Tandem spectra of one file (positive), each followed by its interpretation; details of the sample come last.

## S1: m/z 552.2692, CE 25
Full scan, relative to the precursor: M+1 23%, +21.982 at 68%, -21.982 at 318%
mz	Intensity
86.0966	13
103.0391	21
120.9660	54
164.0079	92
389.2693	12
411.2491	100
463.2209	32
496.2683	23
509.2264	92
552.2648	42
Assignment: The ion is C26H44NNaO8P+. RT 1.6 min.
Peaks: 86.0966 C5H12N+; 103.0391 C4H7O3+; 164.0079 C2H8NNaO4P+; 389.2693 C24H37O4+ (loss of C2H7NNaO4P); 463.2209 C23H37NaO6P+ (loss of C3H7NO2); 509.2264 C24H39NaO8P+ (loss of C2H5N); 552.2648 precursor

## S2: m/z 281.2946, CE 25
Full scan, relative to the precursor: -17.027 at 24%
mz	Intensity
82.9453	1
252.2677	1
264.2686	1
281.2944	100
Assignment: The ion is C18H37N2+. RT 1.7 min.

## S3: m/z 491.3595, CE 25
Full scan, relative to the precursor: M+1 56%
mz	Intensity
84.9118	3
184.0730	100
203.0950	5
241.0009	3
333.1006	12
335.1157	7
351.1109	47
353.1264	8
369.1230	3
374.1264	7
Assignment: Best ion formula, uncertain: C25H52N2O5P+. RT 1.8 min.
Peaks: 184.0730 C5H15NO4P+
Possible structures for C25H51N2O5P [M+H]+ (probability): CCCCCCCCC=CCCCCCCCC(=O)NCCOP(=O)([O-])OCC[N+](C)(C)C (in silico): 12%; other: 88%

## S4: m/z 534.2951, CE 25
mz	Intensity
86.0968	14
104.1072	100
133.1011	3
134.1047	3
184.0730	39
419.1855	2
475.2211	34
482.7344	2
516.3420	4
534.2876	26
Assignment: Probably LPC 16:0, C24H50NO7P, as [M+K]+. This scan alone may not settle the call. RT 1.9 min.
Peaks: 86.0968 C5H12N+; 104.1072 C5H14NO+; 475.2211 C21H41KO7P+ (loss of C3H9N)

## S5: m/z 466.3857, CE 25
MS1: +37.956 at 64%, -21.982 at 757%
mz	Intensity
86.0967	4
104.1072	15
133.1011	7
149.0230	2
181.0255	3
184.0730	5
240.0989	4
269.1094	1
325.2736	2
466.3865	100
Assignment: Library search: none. No formula scored well. Fragments with one fitting formula: 149.0230 C8H5O3+, 133.1011 C10H13+, 104.1072 C5H14NO+, 86.0967 C5H12N+. Possible markers: 104.1072 (choline). RT 1.9 min.

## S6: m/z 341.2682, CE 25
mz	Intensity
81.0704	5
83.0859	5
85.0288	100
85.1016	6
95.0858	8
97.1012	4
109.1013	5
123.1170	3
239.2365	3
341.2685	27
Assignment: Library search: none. No formula scored well. Fragments with one fitting formula: 109.1013 C8H13+, 95.0858 C7H11+, 85.1016 C6H13+, 85.0288 C4H5O2+. The spectrum may be mixed. RT 1.9 min.

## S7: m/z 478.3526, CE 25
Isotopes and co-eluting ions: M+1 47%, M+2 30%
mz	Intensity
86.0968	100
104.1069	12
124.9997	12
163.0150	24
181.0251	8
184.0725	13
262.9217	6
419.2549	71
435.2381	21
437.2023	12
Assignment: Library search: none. No formula scored well. Fragments with one fitting formula: 104.1069 C5H14NO+, 86.0968 C5H12N+. RT 2.0 min.

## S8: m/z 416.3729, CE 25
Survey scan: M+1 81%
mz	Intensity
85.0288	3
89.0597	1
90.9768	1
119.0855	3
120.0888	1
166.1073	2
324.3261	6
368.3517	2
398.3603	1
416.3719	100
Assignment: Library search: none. No formula scored well. Fragments with one fitting formula: 119.0855 C9H11+, 89.0597 C4H9O2+, 85.0288 C4H5O2+. Possible markers: 89.0597 (polyethylene glycol unit). RT 2.0 min.

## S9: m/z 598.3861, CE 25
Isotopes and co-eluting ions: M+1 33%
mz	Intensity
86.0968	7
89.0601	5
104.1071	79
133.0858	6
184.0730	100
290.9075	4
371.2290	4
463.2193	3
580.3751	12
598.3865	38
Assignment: A weak lead: LPC 24:5, C32H56NO7P, [M+H]+. RT 2.1 min.
Peaks: 86.0968 C5H12N+; 104.1071 C5H14NO+; 184.0730 C5H15NO4P+; 580.3751 C32H55NO6P+ (loss of H2O); 598.3865 precursor

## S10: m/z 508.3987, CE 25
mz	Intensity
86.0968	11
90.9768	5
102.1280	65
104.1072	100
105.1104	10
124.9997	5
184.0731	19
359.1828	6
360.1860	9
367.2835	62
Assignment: Best ion formula, uncertain: C30H54NO5+. This spectrum alone may not be enough to confirm it. The spectrum may be mixed. RT 2.2 min.
Peaks: 184.0731 C9H12O4+•; 367.2835 C22H39O4+ (loss of C8H15NO)

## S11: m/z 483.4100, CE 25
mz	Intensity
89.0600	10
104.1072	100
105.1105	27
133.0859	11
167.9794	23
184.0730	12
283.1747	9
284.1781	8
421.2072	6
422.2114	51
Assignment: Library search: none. No formula scored well. Fragments with one fitting formula: 133.0859 C6H13O3+, 104.1072 C5H14NO+, 89.0600 C4H9O2+. Possible markers: 104.1072 (choline). The spectrum may be mixed. RT 2.3 min.

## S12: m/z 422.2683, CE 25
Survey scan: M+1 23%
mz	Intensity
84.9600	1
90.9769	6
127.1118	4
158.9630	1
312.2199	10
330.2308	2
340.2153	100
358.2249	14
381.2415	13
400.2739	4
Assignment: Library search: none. No formula scored well. RT 2.8 min.

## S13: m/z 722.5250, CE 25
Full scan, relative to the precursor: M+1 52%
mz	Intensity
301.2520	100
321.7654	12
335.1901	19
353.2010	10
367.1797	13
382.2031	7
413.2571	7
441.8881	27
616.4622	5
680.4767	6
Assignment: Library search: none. Ranked ion formulas (unconfirmed): C38H78NO7P2+ (score 0.10, explains 77%). RT 2.9 min.

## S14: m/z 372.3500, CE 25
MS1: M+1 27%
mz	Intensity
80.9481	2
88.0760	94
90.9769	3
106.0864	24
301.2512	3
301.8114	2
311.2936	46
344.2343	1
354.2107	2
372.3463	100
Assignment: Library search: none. No formula scored well. Fragments with one fitting formula: 106.0864 C4H12NO2+, 88.0760 C4H10NO+. RT 3.0 min.

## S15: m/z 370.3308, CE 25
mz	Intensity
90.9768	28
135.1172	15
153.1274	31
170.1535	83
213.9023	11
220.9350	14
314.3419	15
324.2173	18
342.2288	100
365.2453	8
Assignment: Best ion formula, uncertain: C22H44NO3+. RT 3.0 min.

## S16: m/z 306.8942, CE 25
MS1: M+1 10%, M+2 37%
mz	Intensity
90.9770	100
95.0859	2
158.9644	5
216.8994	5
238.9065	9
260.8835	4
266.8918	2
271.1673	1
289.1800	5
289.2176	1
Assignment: Reads as inorganic or metal-containing ion. RT 3.3 min.

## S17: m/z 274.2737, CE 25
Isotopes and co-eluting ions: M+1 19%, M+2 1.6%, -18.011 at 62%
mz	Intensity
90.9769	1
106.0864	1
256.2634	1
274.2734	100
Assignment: The ion is C16H36NO2+. RT 3.4 min.
Peaks: 106.0864 C4H12NO2+ (loss of C12H24); 256.2634 C16H34NO+ (loss of H2O); 274.2734 precursor
Possible structures (probability): Palmitic acid, CCCCCCCCCCCCCCCC(=O)O as [M+NH4]+: 30%; Lauryldiethanolamine, CCCCCCCCCCCCN(CCO)CCO as [M+H]+: 7%; other: 63%

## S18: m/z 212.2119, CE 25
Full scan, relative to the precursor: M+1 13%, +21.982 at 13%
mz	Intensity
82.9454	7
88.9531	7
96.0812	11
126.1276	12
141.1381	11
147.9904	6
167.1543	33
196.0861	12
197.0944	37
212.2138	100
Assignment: Best ion formula, uncertain: C12H26N3+. This spectrum alone may not be enough to confirm it. RT 3.4 min.

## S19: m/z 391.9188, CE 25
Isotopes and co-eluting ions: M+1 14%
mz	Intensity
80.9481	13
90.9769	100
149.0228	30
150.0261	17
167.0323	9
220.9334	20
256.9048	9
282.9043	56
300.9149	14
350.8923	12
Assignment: Reads as inorganic or metal-containing ion. RT 3.5 min.

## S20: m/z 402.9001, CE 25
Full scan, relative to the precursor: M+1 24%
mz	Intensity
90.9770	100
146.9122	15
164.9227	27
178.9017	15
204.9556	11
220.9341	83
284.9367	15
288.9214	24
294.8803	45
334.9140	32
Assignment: Reads as inorganic or metal-containing ion. RT 3.7 min.

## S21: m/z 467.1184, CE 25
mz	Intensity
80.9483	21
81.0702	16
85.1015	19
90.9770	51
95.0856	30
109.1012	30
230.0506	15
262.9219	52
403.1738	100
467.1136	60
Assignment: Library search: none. No formula scored well. Fragments with one fitting formula: 109.1012 C8H13+, 95.0856 C7H11+, 85.1015 C6H13+, 81.0702 C6H9+. The spectrum may be mixed. RT 3.8 min.

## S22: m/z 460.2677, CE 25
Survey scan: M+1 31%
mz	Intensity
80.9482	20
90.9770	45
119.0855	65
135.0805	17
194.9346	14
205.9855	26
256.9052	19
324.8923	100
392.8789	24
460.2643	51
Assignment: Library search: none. No formula scored well. Fragments with one fitting formula: 135.0805 C9H11O+, 119.0855 C9H11+. RT 3.8 min.

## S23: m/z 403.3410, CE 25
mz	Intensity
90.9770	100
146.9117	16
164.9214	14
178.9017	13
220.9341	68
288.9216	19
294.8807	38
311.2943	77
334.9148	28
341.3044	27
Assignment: Best ion formula, uncertain: C23H47O5+. Some main peaks are unassigned, so the spectrum may be mixed. RT 4.6 min.

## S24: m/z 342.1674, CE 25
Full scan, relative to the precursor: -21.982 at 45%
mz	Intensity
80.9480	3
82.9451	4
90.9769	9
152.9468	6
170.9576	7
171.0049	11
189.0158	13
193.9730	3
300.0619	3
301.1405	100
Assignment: Best ion formula, uncertain: C18H25NNaO4+. Another ion of the same compound would help confirm this. RT 4.7 min.
Peaks: 189.0158 C8H6NaO4+ (loss of C10H19N); 301.1405 C16H22NaO4+ (loss of C2H3N)

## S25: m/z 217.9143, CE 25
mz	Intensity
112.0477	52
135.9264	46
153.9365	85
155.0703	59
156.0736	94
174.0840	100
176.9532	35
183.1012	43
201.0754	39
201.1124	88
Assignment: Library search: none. No formula scored well. RT 4.7 min.

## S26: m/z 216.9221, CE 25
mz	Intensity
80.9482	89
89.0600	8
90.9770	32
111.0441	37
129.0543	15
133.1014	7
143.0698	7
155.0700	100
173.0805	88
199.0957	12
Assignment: Reads as salt cluster ion (C2H2O4ClNa4+). The spectrum may be mixed. RT 4.8 min.

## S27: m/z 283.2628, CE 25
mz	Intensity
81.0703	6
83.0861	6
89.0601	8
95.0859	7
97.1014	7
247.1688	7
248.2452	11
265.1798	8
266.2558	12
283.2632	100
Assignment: The ion is C18H35O2+. The spectrum may be mixed. RT 4.8 min.

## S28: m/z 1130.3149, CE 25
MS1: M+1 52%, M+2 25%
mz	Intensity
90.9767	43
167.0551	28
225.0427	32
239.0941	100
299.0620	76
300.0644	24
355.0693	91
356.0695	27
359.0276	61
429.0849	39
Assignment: Reads as siloxane background ion. RT 4.9 min.

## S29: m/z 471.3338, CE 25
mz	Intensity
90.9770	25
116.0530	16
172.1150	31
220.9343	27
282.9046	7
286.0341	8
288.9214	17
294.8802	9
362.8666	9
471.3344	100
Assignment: The ion is C30H44N2NaO+. Another ion of the same compound would help confirm this. The spectrum may be mixed. RT 4.9 min.

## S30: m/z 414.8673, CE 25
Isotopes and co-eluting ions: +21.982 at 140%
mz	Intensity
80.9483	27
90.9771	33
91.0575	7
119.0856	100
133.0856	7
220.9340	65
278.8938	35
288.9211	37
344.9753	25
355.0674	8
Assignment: Reads as inorganic or metal-containing ion. RT 5.0 min.

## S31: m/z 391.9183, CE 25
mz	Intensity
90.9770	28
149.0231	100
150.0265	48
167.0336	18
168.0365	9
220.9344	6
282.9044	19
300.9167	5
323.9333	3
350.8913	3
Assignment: Reads as inorganic or metal-containing ion. The spectrum may be mixed. RT 5.0 min.

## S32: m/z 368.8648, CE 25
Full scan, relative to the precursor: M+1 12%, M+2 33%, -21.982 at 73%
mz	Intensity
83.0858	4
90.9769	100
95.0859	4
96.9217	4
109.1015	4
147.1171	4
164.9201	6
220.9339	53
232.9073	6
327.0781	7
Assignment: Reads as inorganic or metal-containing ion. RT 5.0 min.

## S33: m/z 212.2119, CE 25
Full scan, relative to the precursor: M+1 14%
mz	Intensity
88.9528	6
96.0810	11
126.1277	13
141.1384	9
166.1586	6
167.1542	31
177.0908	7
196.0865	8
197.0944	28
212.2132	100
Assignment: Best ion formula, uncertain: C12H26N3+. This spectrum alone may not be enough to confirm it. RT 5.2 min.

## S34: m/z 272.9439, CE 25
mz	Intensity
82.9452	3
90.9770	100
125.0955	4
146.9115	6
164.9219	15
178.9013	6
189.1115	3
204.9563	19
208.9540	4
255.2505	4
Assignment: Reads as inorganic or metal-containing ion. RT 5.2 min.

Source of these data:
Sample origin: Homo sapiens
Mass spectrometer: ABI Sciex 6600 TripleTOF
Strain: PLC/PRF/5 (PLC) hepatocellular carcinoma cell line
Material: Cultured cells
Genotype: wild type
Run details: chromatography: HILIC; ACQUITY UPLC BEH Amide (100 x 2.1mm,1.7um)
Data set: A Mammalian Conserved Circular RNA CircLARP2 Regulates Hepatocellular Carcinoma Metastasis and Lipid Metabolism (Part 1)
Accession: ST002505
